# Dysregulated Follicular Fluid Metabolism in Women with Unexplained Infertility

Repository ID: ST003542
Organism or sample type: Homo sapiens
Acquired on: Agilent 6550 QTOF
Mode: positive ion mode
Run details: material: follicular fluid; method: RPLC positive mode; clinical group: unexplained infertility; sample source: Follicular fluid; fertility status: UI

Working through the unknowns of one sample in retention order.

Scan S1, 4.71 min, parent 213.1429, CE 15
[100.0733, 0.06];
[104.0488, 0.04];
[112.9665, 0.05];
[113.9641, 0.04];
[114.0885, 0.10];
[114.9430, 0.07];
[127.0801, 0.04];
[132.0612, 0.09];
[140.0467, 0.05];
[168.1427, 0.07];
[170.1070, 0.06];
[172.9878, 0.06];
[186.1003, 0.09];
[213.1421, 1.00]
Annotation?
Formula: undetermined. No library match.

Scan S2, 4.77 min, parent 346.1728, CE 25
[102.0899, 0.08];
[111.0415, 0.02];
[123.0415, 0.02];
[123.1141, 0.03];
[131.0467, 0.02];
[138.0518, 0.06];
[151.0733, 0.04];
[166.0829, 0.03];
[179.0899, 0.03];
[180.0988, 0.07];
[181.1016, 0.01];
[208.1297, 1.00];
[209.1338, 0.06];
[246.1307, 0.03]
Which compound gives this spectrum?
Tentative formulas, best first: C14H30NNaO5P+ 0.09. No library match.

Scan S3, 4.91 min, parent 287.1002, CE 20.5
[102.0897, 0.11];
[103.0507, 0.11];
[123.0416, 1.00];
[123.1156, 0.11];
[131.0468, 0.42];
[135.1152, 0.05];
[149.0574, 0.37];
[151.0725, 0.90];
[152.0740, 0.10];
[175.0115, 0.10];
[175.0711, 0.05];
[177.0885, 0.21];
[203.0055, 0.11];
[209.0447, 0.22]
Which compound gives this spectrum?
Small ions: 135.1152 C10H15+, 123.1156 C9H15+. Formula: undetermined. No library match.

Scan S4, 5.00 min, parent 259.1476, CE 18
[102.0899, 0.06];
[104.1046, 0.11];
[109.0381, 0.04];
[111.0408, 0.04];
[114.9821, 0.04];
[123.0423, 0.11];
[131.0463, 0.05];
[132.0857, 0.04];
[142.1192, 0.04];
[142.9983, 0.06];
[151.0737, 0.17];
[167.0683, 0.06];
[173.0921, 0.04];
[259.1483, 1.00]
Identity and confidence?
Formula: undetermined. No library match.

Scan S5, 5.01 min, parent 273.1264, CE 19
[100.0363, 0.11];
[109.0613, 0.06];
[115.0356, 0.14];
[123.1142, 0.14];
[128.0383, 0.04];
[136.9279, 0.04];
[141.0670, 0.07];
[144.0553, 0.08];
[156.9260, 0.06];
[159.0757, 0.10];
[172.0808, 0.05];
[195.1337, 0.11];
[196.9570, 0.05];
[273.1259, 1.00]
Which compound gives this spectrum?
Formula: undetermined. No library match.

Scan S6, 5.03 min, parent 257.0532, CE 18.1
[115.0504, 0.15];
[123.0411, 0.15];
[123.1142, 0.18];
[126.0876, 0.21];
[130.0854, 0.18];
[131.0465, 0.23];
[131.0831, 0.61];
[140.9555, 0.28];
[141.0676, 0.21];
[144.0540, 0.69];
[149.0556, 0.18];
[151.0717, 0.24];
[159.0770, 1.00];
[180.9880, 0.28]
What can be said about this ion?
Precursor loses H3PO4 to 159.0770. Formula: undetermined. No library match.

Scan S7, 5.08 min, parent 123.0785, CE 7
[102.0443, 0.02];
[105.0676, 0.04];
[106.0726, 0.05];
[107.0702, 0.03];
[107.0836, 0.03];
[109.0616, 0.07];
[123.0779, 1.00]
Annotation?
Precursor loses H2O to 105.0676. Formula: undetermined. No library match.

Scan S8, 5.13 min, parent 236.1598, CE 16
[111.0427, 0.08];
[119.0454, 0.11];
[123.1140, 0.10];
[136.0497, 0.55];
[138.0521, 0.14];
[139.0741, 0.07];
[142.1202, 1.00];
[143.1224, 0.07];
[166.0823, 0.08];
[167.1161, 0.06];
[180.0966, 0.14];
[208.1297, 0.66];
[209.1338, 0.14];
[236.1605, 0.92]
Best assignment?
Precursor loses C2H4 to 208.1297, C4H8 to 180.0966. Formula: undetermined. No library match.

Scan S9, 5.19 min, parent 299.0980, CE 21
[117.0519, 0.21];
[131.0667, 0.03];
[133.0853, 0.05];
[137.0940, 0.02];
[147.0984, 0.02];
[161.0546, 0.02];
[194.0797, 0.17] [C10H12NO3+ (C4H4NNaO lost)];
[223.0827, 0.02];
[254.1005, 1.00] [C13H15N2NaO2+•];
[255.1055, 0.05];
[273.1445, 0.02];
[282.0956, 0.48] [C14H15N2NaO3+•];
[283.0979, 0.06];
[299.0979, 0.49] [C14H16N2NaO4+ precursor]
Which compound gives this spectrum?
Ion formula probably C14H16N2NaO4+. (p = 0.84)

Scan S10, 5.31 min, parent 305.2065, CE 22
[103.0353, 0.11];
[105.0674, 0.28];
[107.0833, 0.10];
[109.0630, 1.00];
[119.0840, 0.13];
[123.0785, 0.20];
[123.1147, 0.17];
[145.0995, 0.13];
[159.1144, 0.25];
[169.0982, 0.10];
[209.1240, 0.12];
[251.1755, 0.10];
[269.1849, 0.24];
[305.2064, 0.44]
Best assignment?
Precursor loses 2 H2O to 269.1849, 3 H2O to 251.1755. Formula: undetermined. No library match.

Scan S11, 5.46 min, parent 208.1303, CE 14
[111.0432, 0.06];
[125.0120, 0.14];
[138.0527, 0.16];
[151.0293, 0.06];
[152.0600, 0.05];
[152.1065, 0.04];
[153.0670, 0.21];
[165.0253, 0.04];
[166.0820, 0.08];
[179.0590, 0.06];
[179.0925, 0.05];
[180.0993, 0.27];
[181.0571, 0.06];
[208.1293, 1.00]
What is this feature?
Precursor loses C2H4 to 180.0993. Small ions: 152.1065 C9H14NO+. Formula: undetermined. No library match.

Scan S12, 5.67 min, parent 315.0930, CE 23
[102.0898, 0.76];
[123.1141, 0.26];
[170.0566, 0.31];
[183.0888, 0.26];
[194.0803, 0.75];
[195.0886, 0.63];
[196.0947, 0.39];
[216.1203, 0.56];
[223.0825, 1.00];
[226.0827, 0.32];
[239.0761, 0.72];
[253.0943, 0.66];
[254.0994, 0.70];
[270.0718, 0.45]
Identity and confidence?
Precursor loses CH3NO to 270.0718. Formula: undetermined. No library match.

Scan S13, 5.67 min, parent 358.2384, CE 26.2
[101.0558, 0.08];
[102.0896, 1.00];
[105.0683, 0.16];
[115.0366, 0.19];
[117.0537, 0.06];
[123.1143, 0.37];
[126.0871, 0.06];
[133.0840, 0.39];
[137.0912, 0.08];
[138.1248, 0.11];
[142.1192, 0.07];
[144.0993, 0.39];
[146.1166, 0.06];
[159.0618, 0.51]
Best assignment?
Small ions: 146.1166 C7H16NO2+, 117.0537 C5H9O3+, 105.0683 C8H9+. Formula: undetermined. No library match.

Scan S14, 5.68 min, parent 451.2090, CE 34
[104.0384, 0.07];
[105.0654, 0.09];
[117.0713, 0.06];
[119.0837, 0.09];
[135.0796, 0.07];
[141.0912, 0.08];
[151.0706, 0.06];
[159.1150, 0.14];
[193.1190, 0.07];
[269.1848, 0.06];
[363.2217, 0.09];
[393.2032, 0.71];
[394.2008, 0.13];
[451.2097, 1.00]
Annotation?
Small ions: 159.1150 C12H15+, 135.0796 C9H11O+, 119.0837 C9H11+. Formula: undetermined. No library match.

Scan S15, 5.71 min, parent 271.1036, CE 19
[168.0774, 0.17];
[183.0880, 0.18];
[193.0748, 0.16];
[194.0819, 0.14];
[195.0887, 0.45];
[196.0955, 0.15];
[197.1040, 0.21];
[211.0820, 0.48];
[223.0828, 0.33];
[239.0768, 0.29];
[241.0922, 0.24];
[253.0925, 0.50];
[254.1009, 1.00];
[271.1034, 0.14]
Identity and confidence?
Precursor loses H2O to 253.0925, CH2O to 241.0922, CH4O to 239.0768, C2H4O2 to 211.0820. Tentative formulas, best first: C8H20N2O6P+ 0.31; C13H16N2NaO3+ 0.14. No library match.

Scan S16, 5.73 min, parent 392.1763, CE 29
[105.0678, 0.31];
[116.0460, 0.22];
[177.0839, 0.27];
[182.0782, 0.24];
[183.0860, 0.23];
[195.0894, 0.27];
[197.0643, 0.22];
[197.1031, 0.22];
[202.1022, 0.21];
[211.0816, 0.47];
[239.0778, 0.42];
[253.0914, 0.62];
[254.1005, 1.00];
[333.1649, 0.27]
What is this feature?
Formula: undetermined. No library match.

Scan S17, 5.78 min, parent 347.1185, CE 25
[170.0594, 0.20] [C11H8NO+ (C6H11NO5 lost)];
[183.0886, 0.20];
[194.0794, 0.29] [C10H12NO3+ (C7H7NO3 lost)];
[195.0880, 0.57] [C10H13NO3+•];
[211.0831, 0.46] [C10H13NO4+•];
[214.0464, 0.19] [C9H10O6+•];
[223.0827, 0.31] [C11H13NO4+•];
[226.0822, 0.30] [C11H14O5+•];
[239.0774, 0.55] [C11H13NO5+•];
[253.0922, 0.50] [C12H15NO5+•];
[254.1009, 0.68] [C12H16NO5+ (C5H3NO lost)];
[257.0953, 0.23];
[269.0966, 0.24];
[285.0911, 1.00]
Identity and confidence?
Likely formula C17H18N2O6 ([M+H]+, ion C17H19N2O6+). (p = 0.91).
Chance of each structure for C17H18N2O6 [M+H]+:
  Nifedipine, COC(=O)C1=C(C)NC(C)=C(C(=O)OC)C1c1ccccc1[N+](=O)[O-] 0.30
  COC(=O)C1=C(C)NC(C)=CC1(C(=O)OC)c1ccccc1[N+](=O)[O-] 0.10
  COC(=O)C1=CNC(C)=C(C(=O)OC)C1(C)c1ccccc1[N+](=O)[O-] 0.07
  CCN1C=C(C(=O)OC)C(c2ccccc2[N+](=O)[O-])C(C(=O)OC)=C1 0.06
  COC(=O)C1=C(C)NC(c2ccccc2[N+](=O)[O-])C(C(=O)OC)=C1C 0.03
  other 0.44

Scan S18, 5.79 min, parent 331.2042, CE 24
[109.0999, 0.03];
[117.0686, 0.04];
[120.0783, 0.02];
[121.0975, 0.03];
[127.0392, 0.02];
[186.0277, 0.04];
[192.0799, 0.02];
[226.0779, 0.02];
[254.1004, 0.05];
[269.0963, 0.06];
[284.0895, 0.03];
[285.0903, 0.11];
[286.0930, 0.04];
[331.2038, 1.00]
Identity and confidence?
Small ions: 117.0686 C9H9+, 109.0999 C8H13+. Formula: undetermined. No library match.

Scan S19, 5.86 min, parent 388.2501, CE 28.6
[105.0684, 1.00] [C8H9+];
[105.1067, 0.03];
[105.1237, 0.02];
[106.0711, 0.05];
[133.0837, 0.02]
What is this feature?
Ion formula probably C16H38NO9+. Another ion of the same compound would help confirm this. (p = 0.71)

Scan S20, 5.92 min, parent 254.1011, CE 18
[109.1001, 0.10] [C8H13+ (C4H3NO5 lost)];
[121.0627, 0.07];
[138.9608, 0.07];
[179.0551, 0.05];
[193.0713, 0.22] [C10H11NO3+•];
[194.0800, 0.46] [C10H12NO3+ (C2H4O2 lost)];
[195.0509, 0.05] [C9H9NO4+•];
[195.0880, 0.19] [C10H13NO3+•];
[196.0944, 0.12] [C10H14NO3+ (C2H2O2 lost)];
[221.0672, 0.10] [C11H11NO4+•];
[222.0752, 0.04] [C11H12NO4+ (CH4O lost)];
[223.0817, 0.11] [C11H13NO4+•];
[239.0758, 0.11] [C11H13NO5+•];
[254.1009, 1.00] [C12H16NO5+ precursor]
What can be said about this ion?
Ion formula probably C12H16NO5+. (p = 0.63)

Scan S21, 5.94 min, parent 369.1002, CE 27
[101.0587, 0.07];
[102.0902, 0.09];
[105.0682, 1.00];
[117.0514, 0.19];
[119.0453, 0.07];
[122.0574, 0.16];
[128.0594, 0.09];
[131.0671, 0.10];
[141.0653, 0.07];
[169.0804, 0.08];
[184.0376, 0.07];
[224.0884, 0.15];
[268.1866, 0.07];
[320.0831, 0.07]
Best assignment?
Small ions: 105.0682 C8H9+. Formula: undetermined. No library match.

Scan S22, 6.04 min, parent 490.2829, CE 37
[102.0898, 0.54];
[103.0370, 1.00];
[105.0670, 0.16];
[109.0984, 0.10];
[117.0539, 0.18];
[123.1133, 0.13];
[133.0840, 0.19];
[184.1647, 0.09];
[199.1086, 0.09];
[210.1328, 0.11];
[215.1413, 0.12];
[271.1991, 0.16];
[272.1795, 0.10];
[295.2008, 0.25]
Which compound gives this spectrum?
Small ions: 117.0539 C5H9O3+. Formula: undetermined. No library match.

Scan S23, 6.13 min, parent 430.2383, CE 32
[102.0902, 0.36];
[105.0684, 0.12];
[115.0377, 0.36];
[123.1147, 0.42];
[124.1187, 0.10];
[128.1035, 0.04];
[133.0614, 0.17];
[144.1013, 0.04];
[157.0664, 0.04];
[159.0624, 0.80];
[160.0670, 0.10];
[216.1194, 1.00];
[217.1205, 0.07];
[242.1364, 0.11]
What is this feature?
Small ions: 115.0377 C5H7O3+, 105.0684 C8H9+. Formula: undetermined. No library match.

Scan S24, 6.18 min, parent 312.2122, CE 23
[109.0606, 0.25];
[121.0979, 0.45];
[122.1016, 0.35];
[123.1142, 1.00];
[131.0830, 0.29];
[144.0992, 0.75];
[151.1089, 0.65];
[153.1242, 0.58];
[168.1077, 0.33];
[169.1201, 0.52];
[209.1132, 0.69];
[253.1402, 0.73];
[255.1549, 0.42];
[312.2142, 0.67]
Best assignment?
Formula: undetermined. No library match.

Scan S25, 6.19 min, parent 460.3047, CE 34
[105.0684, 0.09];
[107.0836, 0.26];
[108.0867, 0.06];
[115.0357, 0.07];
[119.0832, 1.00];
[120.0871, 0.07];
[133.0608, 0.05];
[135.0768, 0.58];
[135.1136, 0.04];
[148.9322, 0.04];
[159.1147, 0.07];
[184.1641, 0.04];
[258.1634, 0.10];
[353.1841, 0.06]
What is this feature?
Small ions: 159.1147 C12H15+, 105.0684 C8H9+. Formula: undetermined. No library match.

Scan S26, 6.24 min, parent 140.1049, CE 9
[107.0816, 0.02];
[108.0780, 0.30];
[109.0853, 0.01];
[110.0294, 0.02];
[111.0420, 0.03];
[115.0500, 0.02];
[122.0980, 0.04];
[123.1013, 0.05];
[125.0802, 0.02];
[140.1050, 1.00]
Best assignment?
Precursor loses CH4O to 108.0780. Small ions: 125.0802 C5H9N4+. Formula: undetermined. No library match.

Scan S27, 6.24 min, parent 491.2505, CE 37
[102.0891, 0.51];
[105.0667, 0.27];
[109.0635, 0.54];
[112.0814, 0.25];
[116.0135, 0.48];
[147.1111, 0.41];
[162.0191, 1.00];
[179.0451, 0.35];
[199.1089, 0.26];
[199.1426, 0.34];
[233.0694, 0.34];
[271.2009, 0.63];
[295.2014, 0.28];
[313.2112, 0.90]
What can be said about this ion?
Small ions: 147.1111 C6H15N2O2+. Formula: undetermined. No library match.

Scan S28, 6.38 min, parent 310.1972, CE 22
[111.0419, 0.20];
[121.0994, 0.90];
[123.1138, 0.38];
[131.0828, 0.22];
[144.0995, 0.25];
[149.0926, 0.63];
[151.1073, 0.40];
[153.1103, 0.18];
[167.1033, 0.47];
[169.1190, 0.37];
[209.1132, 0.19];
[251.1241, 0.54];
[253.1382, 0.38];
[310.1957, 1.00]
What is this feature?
Precursor loses C3H9N to 251.1241. Tentative formulas, best first: C15H29NNaO4+ 0.09. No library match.

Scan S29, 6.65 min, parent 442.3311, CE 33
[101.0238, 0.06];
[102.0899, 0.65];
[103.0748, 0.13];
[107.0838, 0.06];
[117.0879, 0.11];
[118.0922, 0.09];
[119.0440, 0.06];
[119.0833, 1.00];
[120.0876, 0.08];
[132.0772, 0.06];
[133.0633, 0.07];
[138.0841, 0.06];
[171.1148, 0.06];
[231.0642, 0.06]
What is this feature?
Small ions: 171.1148 C13H15+, 107.0838 C8H11+, 103.0748 C5H11O2+. Formula: undetermined. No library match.
